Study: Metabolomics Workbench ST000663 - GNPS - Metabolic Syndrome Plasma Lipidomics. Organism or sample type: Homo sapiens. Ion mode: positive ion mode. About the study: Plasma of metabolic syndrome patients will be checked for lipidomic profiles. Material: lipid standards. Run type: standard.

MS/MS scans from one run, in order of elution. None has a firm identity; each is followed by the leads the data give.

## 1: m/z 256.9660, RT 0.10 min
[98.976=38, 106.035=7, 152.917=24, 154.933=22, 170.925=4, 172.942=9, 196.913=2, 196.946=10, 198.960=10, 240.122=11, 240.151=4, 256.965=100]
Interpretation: Likely inorganic or metal-containing ion. A better scan would help confirm this.

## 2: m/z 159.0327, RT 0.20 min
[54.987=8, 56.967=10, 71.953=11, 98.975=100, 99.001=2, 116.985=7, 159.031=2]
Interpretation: Likely inorganic or metal-containing ion.

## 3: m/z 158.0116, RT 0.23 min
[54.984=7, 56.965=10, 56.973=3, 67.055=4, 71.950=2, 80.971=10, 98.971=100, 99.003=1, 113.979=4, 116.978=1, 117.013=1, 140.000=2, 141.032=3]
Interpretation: Likely inorganic or metal-containing ion.

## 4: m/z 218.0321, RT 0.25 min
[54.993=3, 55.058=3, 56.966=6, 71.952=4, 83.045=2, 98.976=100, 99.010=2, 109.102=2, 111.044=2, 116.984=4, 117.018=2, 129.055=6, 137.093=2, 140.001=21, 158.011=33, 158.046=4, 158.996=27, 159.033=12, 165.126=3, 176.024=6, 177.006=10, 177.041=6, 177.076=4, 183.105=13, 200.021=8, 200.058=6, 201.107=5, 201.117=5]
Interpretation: Reads as calcium adduct ion (CaC6H12NO5+).

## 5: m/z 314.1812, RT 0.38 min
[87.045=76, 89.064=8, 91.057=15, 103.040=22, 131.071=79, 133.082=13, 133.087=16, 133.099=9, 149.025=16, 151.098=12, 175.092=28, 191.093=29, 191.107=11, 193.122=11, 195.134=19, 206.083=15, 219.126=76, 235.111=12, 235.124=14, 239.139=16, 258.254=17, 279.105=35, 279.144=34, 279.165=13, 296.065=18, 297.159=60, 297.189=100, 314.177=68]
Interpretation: Precursor loses H2O + NH3 to 279.144. Small ions: 87.045 C4H7O2+.

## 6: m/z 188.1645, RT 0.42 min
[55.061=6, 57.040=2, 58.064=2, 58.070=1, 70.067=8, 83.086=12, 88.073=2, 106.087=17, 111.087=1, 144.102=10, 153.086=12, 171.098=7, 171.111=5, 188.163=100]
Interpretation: Small ions: 106.087 C4H12NO2+, 83.086 C6H11+, 58.064 C3H8N+.

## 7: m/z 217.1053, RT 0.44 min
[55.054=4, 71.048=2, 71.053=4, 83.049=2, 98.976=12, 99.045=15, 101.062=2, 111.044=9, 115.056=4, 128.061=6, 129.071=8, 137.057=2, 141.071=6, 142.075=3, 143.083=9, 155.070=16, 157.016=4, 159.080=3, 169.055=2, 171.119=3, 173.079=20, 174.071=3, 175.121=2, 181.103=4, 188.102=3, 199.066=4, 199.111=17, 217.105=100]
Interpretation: [M+Na]+ of C9H14N4O; best candidate, uncertain: Azimexon, CC(C)(N1CC1C#N)N1CC1C(N)=O.

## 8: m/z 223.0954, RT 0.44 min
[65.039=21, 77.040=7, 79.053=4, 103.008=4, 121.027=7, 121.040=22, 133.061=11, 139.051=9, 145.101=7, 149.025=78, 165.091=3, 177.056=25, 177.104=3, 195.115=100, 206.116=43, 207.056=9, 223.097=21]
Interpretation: Tentative composition C11H12N4Na+.

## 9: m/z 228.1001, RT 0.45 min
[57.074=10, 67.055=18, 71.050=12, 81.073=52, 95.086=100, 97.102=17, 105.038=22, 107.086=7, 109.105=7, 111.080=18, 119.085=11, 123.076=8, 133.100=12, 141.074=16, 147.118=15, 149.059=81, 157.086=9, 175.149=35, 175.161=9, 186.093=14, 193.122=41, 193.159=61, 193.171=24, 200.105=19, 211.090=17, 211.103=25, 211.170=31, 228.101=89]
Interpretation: Ion formula C12H15NNaO2+; adduct and structure open. This ion alone may not settle the call.

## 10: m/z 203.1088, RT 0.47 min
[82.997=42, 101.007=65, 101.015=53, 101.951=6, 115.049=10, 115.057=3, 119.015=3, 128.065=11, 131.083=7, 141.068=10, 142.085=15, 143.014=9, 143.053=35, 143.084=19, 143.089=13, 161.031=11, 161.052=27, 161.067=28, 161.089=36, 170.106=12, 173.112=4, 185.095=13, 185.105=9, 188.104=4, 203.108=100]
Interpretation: Precursor loses C2H4O2 to 143.089.

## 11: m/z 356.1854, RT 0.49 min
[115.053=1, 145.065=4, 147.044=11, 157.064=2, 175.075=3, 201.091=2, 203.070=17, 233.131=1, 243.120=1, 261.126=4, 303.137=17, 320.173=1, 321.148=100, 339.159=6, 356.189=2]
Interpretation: Reads as calcium adduct ion (CaC17H32O5+).

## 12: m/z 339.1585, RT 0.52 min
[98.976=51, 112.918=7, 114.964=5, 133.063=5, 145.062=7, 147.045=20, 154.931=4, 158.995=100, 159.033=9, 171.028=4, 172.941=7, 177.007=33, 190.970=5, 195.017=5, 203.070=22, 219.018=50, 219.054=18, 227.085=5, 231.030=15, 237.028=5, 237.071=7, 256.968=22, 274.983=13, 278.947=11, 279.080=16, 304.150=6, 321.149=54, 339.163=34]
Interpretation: Tentative composition C21H23O4+. This ion alone may not settle the call. Some main peaks are unassigned, so the spectrum may be mixed.

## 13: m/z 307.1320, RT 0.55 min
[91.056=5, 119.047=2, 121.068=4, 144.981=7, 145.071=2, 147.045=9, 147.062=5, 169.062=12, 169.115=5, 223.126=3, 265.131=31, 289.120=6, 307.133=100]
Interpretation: Ion formula C20H19O3+; adduct and structure open. A better scan would help confirm this.

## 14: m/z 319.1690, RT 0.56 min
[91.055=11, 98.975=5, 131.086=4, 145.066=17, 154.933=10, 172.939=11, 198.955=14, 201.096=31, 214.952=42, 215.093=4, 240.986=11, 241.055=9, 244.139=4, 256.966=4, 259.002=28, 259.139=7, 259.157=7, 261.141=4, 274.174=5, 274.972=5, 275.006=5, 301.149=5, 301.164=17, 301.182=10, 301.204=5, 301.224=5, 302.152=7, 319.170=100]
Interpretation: Precursor loses C2H5NO2 to 244.139. Small ions: 131.086 C10H11+.

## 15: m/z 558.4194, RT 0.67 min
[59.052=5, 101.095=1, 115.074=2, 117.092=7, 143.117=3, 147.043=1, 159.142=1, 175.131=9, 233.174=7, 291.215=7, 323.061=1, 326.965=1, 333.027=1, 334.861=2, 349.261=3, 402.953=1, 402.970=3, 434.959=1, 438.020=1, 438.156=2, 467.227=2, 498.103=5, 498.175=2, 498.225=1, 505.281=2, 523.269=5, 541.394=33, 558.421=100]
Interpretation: Tentative composition C27H60NO10+. This spectrum alone may not be enough to confirm it.
Assigned peaks: 115.074: C6H11O2+; 117.092: C6H13O2+; 175.131: C9H19O3+; 233.174: C12H25O4+; 291.215: C15H31O5+; 541.394: C27H57O10+ (NH3 lost); 558.421: C27H60NO10+ precursor

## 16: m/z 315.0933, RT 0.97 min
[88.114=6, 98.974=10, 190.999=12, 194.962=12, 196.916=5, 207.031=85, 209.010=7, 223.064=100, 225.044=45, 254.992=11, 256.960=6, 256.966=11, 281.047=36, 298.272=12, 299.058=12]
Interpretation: Small ions: 88.114 C5H14N+. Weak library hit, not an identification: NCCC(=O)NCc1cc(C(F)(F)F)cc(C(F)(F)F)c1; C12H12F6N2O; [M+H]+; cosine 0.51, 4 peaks.

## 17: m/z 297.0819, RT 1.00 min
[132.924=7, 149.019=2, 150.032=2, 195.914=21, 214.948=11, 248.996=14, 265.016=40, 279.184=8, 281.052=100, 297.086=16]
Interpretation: Likely siloxane background ion.

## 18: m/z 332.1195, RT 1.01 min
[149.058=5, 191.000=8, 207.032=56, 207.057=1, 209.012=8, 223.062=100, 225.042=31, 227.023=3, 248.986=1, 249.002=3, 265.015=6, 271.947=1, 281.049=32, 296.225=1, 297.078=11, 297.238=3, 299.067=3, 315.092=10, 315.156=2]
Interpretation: Likely siloxane background ion.

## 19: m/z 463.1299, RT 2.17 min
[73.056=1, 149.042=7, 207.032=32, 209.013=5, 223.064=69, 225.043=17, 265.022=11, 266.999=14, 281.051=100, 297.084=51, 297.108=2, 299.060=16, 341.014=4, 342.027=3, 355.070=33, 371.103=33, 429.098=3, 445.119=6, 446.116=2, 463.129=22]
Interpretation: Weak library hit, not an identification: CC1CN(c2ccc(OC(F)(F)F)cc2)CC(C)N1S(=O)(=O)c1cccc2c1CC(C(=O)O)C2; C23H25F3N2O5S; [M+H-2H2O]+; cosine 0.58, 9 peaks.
